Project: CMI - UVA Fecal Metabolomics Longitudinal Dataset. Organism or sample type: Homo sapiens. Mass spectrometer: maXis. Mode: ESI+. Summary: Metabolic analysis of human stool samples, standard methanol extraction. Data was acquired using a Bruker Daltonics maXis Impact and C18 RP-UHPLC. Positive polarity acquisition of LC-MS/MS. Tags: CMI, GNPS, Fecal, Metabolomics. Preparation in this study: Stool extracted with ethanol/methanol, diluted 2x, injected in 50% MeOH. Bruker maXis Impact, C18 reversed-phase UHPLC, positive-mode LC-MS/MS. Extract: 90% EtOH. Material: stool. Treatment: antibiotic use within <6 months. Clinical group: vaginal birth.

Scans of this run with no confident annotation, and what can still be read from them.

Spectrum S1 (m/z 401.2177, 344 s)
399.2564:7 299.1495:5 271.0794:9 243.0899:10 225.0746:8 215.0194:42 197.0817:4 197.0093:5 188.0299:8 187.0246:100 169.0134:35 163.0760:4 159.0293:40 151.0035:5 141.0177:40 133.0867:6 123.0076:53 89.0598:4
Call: Ion formula probably C20H33O8+. A better scan would help confirm this. Estimated probability 0.71.
Annotated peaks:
- 141.0177 = C6H5O4+
- 159.0293 = C6H7O5+
- 169.0134 = C7H5O5+
- 225.0746 = C11H13O5+

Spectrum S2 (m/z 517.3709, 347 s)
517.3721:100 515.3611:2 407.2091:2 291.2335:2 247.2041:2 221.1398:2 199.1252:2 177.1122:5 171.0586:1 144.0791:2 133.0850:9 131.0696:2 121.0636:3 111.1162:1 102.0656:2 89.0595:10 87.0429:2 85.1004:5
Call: C26H54NaO8+; most likely C26H54O8 as [M+Na]+. No structure assigned. Another ion of the same compound would help confirm this. Estimated probability 0.72.
Annotated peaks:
- 85.1004 = C6H13+
- 87.0429 = C4H7O2+
- 89.0595 = C4H9O2+
- 111.1162 = C8H15+
- 121.0636 = C8H9O+
- 131.0696 = C6H11O3+
- 133.0850 = C6H13O3+
- 177.1122 = C8H17O4+
- 517.3721 = precursor

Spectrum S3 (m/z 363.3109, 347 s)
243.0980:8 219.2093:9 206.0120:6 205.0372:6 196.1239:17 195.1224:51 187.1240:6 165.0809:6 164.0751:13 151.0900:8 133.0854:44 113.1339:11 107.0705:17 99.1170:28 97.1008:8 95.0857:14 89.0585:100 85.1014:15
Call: The ion is C20H43O5+. Likely class: Organooxygen compounds. Estimated probability 0.92.
Annotated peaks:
- 85.1014 = C6H13+
- 95.0857 = C7H11+
- 97.1008 = C7H13+
- 99.1170 = C7H15+
- 107.0705 = C4H11O3+
- 195.1224 = C8H19O5+

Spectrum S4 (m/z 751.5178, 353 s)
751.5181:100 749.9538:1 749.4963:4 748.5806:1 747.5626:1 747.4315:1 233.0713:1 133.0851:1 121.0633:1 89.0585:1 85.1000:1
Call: The ion is C37H76NaO13+. Another ion of the same compound would help confirm this.

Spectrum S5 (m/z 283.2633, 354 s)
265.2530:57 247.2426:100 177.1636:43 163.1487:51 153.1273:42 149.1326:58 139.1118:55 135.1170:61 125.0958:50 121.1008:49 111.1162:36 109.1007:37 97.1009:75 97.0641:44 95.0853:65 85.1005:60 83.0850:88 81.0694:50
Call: The ion is C18H35O2+. Estimated probability 1.00.
Annotated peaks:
- 81.0694 = C6H9+
- 83.0850 = C6H11+
- 85.1005 = C6H13+
- 95.0853 = C7H11+
- 97.0641 = C6H9O+
- 97.1009 = C7H13+
- 109.1007 = C8H13+
- 111.1162 = C8H15+
- 121.1008 = C9H13+
- 125.0958 = C8H13O+
- 135.1170 = C10H15+
- 139.1118 = C9H15O+
- 149.1326 = C11H17+
- 153.1273 = C10H17O+
- 265.2530 = C18H33O+ (loss of H2O)

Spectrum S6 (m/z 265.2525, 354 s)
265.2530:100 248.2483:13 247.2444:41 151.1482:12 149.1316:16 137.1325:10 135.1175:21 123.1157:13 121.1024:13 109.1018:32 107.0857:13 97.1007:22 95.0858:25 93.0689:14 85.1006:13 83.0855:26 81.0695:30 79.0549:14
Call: The ion is C18H33O+. Likely class: Fatty Acyls. Estimated probability 1.00.
Annotated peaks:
- 79.0549 = C6H7+
- 81.0695 = C6H9+
- 83.0855 = C6H11+
- 85.1006 = C6H13+
- 93.0689 = C7H9+
- 95.0858 = C7H11+
- 97.1007 = C7H13+
- 107.0857 = C8H11+
- 109.1018 = C8H13+
- 123.1157 = C9H15+
- 135.1175 = C10H15+
- 137.1325 = C10H17+
- 149.1316 = C11H17+
- 151.1482 = C11H19+
- 265.2530 = precursor

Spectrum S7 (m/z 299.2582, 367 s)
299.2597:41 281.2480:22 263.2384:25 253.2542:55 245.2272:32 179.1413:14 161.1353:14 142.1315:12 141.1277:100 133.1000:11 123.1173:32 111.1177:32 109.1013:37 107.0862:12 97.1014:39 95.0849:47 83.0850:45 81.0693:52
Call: C18H35O3+; most likely C18H34O3 as [M+H]+. No structure assigned. Estimated probability 0.88.
Annotated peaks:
- 81.0693 = C6H9+
- 83.0850 = C6H11+
- 95.0849 = C7H11+
- 97.1014 = C7H13+
- 107.0862 = C8H11+
- 109.1013 = C8H13+
- 123.1173 = C9H15+
- 133.1000 = C10H13+
- 141.1277 = C9H17O+
- 299.2597 = precursor
Candidates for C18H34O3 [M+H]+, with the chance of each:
- 10-Oxooctadecanoic acid, CCCCCCCCC(=O)CCCCCCCCC(=O)O, p=0.26
- FA 18:1+1O, CCCCCCCCC1OC1CCCCCCCC(=O)O, p=0.05
- other, p=0.69

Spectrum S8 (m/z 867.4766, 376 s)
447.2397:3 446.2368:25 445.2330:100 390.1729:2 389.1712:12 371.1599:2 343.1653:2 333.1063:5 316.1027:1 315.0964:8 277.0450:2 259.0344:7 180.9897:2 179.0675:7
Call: Ion formula probably C40H78NaO14P2+. Estimated probability 0.73.
Annotated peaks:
- 179.0675 = C8H12NaO3+
- 259.0344 = C8H13NaO6P+
- 315.0964 = C12H21NaO6P+
- 333.1063 = C12H23NaO7P+

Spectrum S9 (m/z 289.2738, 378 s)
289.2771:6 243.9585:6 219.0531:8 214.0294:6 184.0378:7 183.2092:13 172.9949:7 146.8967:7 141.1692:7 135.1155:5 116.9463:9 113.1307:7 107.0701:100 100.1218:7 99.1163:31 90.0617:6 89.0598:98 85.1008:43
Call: Ion formula probably C17H37O3+. A better scan would help confirm this. Estimated probability 0.88.
Annotated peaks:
- 85.1008 = C6H13+
- 99.1163 = C7H15+
- 107.0701 = C4H11O3+
Candidates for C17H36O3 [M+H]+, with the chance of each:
- 2-(2-tridecoxyethoxy)ethanol, CCCCCCCCCCCCCOCCOCCO, p=0.04
- 2-[2-(11-methyldodecoxy)ethoxy]ethanol, CC(C)CCCCCCCCCCOCCOCCO, p=0.03
- 2-(2-tridecan-5-yloxyethoxy)ethanol, CCCCCCCCC(CCCC)OCCOCCO, p=0.03
- other, p=0.90

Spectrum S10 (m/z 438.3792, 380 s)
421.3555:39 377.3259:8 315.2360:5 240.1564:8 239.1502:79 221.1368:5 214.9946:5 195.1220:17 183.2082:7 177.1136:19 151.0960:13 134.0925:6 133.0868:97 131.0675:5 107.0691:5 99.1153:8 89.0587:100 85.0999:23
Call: Ion formula probably C23H52NO6+. A better scan would help confirm this.

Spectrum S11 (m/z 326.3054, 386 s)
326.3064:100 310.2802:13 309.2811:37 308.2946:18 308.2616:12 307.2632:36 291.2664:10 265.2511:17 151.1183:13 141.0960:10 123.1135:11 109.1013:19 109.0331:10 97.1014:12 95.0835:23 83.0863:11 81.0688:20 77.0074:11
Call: C20H40NO2+; most likely C20H39NO2 as [M+H]+. No structure assigned.

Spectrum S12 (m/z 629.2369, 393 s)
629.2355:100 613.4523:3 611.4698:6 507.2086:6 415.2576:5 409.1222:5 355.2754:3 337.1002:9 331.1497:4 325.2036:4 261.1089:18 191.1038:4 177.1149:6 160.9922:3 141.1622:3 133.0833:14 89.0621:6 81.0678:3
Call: Ion formula probably C36H37O10+. Another ion of the same compound would help confirm this.

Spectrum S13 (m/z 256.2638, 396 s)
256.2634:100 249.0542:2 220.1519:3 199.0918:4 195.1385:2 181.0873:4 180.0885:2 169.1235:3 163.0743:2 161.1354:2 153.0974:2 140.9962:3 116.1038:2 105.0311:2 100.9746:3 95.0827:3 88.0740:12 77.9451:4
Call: The ion is C16H34NO+. A better scan would help confirm this.

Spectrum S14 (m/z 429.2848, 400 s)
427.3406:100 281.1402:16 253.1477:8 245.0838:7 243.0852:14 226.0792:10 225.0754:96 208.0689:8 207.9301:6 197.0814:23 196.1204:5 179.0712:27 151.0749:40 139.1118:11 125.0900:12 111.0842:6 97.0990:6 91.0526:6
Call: Ion formula probably C23H41O7+. Estimated probability 0.53.
Annotated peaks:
- 139.1118 = C9H15O+
- 151.0749 = C9H11O2+
- 197.0814 = C10H13O4+
- 225.0754 = C11H13O5+
- 243.0852 = C11H15O6+

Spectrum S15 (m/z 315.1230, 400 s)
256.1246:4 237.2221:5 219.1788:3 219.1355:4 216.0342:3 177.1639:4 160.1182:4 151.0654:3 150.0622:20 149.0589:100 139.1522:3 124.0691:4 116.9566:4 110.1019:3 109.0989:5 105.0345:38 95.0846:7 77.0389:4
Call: Tentatively Diethylene glycol dibenzoate, O=C(OCCOCCOC(=O)c1ccccc1)c1ccccc1 (C18H18O5, [M+H]+). A better scan would help confirm this. Estimated probability 0.56.
Annotated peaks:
- 95.0846 = C7H11+
- 149.0589 = C9H9O2+
Candidates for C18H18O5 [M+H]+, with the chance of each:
- Diethylene glycol dibenzoate, O=C(OCCOCCOC(=O)c1ccccc1)c1ccccc1, p=0.56
- other, p=0.44
